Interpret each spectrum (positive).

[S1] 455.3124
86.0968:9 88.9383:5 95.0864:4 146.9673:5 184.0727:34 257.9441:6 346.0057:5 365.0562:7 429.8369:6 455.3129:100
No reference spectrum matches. No formula scored well. Small ions: 95.0864 C7H11+, 86.0968 C5H12N+. tR 18.1 min.

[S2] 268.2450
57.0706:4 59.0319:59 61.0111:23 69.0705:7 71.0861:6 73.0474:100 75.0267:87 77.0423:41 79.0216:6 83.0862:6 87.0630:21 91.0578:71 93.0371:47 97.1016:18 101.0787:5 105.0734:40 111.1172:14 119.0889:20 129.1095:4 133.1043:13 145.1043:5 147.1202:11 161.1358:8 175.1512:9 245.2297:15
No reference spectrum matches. No formula scored well. tR 18.1 min.

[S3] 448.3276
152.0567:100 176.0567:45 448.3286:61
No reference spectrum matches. Ranked ion formulas (unconfirmed): C24H50NO2S2+ (92% of fragment height). Top candidate: [M+H]+ of C24H49NO2S2. If C24H50NO2S2+: peaks explained: 176.0567 C7H14NS2+, 152.0567 C5H14NS2+. tR 18.1 min.

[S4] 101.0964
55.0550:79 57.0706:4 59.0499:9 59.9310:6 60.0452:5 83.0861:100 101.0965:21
Ion C6H13O+, likely [M+H]+ of C6H12O; structure open. (p = 0.89). tR 18.1 min.
Annotated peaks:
55.0550 = C4H7+
57.0706 = C4H9+
59.0499 = C3H7O+
83.0861 = C6H11+
101.0965 = C6H13O+ precursor
Possible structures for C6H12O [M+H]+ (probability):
Ethyl isopropyl ketone, CCC(=O)C(C)C, p=0.12
Methyl isobutyl ketone, CC(=O)CC(C)C, p=0.03
none of these, p=0.85

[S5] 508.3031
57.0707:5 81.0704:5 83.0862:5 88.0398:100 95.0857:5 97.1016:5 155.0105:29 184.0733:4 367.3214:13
Ion formula probably C24H47NO8P+. Likely class: Glycerophospholipids. (p = 0.81). tR 18.1 min.
Annotated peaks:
57.0707 = C4H9+
81.0704 = C6H9+
83.0862 = C6H11+
88.0398 = C3H6NO2+
95.0857 = C7H11+
97.1016 = C7H13+
155.0105 = C3H8O5P+
184.0733 = C5H15NO4P+
367.3214 = C23H43O3+

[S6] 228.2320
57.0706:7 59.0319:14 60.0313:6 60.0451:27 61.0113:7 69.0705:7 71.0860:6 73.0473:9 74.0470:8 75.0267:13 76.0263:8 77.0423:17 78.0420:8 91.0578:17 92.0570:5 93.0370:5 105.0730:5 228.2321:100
Ion formula probably C14H30NO+. tR 18.1 min.

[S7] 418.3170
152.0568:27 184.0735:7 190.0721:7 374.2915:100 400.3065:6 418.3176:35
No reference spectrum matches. Ranked ion formulas (unconfirmed): C22H44NO6+ (70% of fragment height). Top candidate: [M+H]+ of C22H43NO6. If C22H44NO6+: fragments: 400.3065 C22H42NO5+, 374.2915 C20H40NO5+, 190.0721 C7H12NO5+, 152.0568 C4H10NO5+. tR 18.1 min.

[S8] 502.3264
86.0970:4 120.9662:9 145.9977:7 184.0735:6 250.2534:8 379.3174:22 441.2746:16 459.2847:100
Ion C24H50NNaO6P+, likely [M+Na]+ of C24H50NO6P; structure open. Likely class: Glycerophospholipids. (p = 0.97). tR 18.1 min.
Annotated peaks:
86.0970 = C5H12N+
145.9977 = C2H6NNaO3P+
250.2534 = C17H32N+
441.2746 = C22H43NaO5P+
459.2847 = C22H45NaO6P+

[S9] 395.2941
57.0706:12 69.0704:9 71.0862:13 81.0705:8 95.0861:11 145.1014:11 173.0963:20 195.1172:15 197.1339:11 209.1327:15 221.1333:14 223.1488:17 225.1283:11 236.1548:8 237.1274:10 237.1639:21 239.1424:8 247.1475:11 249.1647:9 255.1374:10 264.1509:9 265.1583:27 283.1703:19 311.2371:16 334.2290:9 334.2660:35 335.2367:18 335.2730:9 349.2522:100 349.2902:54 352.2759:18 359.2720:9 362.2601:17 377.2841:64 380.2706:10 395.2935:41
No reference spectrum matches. No formula scored well. Neutral losses: H2O to 377.2841, CH2O2 to 349.2902. Small ions: 145.1014 C11H13+, 95.0861 C7H11+, 81.0705 C6H9+, 71.0862 C5H11+, 69.0704 C5H9+, 57.0706 C4H9+. tR 18.1 min.

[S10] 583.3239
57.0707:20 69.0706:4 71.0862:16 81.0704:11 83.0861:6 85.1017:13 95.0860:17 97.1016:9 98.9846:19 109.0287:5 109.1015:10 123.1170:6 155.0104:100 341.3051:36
Probably LPI 18:0, C27H53O12P, as [M+H-H2O]+. (p = 0.81). tR 18.2 min.
Annotated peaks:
57.0707 = C4H9+
69.0706 = C5H9+
71.0862 = C5H11+
81.0704 = C6H9+
83.0861 = C6H11+
85.1017 = C6H13+
95.0860 = C7H11+
97.1016 = C7H13+
98.9846 = H4O4P+
109.0287 = C6H5O2+
109.1015 = C8H13+
123.1170 = C9H15+
155.0104 = C3H8O5P+
341.3051 = C21H41O3+

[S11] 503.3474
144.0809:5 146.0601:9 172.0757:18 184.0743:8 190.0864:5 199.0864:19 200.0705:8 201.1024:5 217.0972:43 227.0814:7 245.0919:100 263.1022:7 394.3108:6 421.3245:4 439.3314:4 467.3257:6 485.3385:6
Ion formula probably C29H47N2O5+. tR 18.2 min.

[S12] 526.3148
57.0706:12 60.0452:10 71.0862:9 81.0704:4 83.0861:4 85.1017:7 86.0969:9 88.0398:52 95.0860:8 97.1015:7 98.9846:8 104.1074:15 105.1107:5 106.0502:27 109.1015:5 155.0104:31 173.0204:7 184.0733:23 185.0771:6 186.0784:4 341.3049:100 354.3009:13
Ion formula C24H49NO9P+; adduct and structure open. Likely class: Glycerophospholipids. (p = 1.00). tR 18.3 min.
Annotated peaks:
57.0706 = C4H9+
60.0452 = C2H6NO+
71.0862 = C5H11+
81.0704 = C6H9+
83.0861 = C6H11+
85.1017 = C6H13+
86.0969 = C5H12N+
88.0398 = C3H6NO2+
95.0860 = C7H11+
97.1015 = C7H13+
98.9846 = H4O4P+
104.1074 = C5H14NO+
106.0502 = C3H8NO3+
109.1015 = C8H13+
155.0104 = C3H8O5P+
184.0733 = C5H15NO4P+
354.3009 = C21H40NO3+

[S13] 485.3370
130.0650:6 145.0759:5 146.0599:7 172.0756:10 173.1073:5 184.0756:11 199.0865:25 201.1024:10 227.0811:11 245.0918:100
Ion formula probably C29H45N2O4+. tR 18.3 min.

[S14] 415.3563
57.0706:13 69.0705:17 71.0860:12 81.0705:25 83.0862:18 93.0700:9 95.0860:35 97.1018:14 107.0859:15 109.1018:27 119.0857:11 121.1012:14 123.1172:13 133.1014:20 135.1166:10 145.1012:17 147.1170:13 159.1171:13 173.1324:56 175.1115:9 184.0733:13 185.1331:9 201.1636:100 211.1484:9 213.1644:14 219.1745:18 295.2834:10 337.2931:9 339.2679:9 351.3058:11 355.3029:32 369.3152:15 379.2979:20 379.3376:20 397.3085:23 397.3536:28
Ion C28H47O2+, likely [M+H]+ of C28H46O2; structure open. (p = 0.74). tR 18.3 min.
Annotated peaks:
57.0706 = C4H9+
69.0705 = C5H9+
71.0860 = C5H11+
81.0705 = C6H9+
83.0862 = C6H11+
93.0700 = C7H9+
95.0860 = C7H11+
97.1018 = C7H13+
107.0859 = C8H11+
109.1018 = C8H13+
119.0857 = C9H11+
121.1012 = C9H13+
123.1172 = C9H15+
133.1014 = C10H13+
135.1166 = C10H15+
145.1012 = C11H13+
147.1170 = C11H15+
159.1171 = C12H15+
173.1324 = C13H17+
175.1115 = C12H15O+
185.1331 = C14H17+
201.1636 = C15H21+
211.1484 = C16H19+
213.1644 = C16H21+
219.1745 = C15H23O+
351.3058 = C26H39+
369.3152 = C26H41O+
379.3376 = C28H43+
Possible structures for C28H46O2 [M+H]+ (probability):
4alpha-formyl-5alpha-cholest-7-en-3beta-ol, CC(C)CCCC(C)C1CCC2C3=CCC4C(C=O)C(O)CCC4(C)C3CCC21C, p=0.08
C=C1C(=CC=C2CCCC3(C)C2CCC3C(C)CCCC(C)(C)O)CC(C)CC1O, p=0.04
CC(C)C(C)CCC(C)C1CCC2C3C(C=O)=C4CC(O)CCC4(C)C3CCC12C, p=0.03
none of these, p=0.85

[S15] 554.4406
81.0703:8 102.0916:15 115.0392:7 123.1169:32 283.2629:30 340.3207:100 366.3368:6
Ion formula C32H60NO6+; adduct and structure open. tR 18.3 min.

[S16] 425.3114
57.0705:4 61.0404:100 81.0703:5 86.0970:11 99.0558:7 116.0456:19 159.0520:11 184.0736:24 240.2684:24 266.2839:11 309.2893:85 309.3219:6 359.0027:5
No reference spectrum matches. No formula scored well. Small ions: 99.0558 C4H7N2O+, 86.0970 C5H12N+, 81.0703 C6H9+. tR 18.3 min.

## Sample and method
Sample origin: Caenorhabditis elegans
MS platform: Q Exactive HF
Sample: method: MS2 acquisition: top5; material: worm body (endo-metabolome); genotype: wild type (N2)
Dataset: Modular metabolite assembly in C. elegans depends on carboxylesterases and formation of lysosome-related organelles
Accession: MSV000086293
